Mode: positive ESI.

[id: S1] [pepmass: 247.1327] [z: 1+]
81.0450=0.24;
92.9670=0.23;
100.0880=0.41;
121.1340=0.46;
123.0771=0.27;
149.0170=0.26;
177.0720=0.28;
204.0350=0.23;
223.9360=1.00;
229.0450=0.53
Tentative composition C15H19O3+. Another ion of the same compound would help confirm this. Much of the strong signal is not assigned to this ion. Retention time: 59.1 min.

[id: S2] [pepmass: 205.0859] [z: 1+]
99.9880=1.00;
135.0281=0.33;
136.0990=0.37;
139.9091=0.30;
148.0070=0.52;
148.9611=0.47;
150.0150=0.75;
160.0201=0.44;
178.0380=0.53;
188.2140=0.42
Tentative composition C12H13O3+. Much of the strong signal is not assigned to this ion. Retention time: 59.1 min.

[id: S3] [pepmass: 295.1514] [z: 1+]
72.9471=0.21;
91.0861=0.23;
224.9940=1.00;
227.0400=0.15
Tentative composition C14H24NaO5+. Another ion of the same compound would help confirm this. Much of the strong signal is not assigned to this ion. Retention time: 59.1 min.

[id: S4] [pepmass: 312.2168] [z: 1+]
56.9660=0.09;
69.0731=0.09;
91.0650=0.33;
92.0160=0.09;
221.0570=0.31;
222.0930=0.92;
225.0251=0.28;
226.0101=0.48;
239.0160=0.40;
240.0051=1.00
Tentative composition C17H30NO4+. Much of the strong signal is not assigned to this ion. Retention time: 59.1 min.

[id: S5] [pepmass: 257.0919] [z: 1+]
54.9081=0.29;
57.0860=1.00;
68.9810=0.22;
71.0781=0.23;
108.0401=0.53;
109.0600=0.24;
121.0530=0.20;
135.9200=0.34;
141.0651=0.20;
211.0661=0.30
No annotation. Retention time: 59.1 min.

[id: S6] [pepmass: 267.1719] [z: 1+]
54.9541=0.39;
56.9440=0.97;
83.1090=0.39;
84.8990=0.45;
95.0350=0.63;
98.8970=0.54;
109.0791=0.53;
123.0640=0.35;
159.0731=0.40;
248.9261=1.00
Tentative composition C12H28O4P+. Much of the strong signal is not assigned to this ion. Retention time: 59.1 min.

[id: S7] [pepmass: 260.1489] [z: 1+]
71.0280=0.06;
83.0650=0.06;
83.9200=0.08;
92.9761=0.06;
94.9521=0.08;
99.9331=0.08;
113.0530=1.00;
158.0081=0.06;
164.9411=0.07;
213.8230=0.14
Tentative composition C12H22NO5+. A better scan would help confirm this. Much of the strong signal is not assigned to this ion. Retention time: 59.1 min.

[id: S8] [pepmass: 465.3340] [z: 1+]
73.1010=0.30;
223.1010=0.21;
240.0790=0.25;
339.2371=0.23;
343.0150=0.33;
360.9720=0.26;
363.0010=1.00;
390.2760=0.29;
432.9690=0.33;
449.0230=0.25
Tentative composition C26H50KO4+. Another ion of the same compound would help confirm this. Much of the strong signal is not assigned to this ion. Retention time: 59.1 min.

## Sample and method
Species: Homo sapiens
Instrument: Orbitrap Eclipse
This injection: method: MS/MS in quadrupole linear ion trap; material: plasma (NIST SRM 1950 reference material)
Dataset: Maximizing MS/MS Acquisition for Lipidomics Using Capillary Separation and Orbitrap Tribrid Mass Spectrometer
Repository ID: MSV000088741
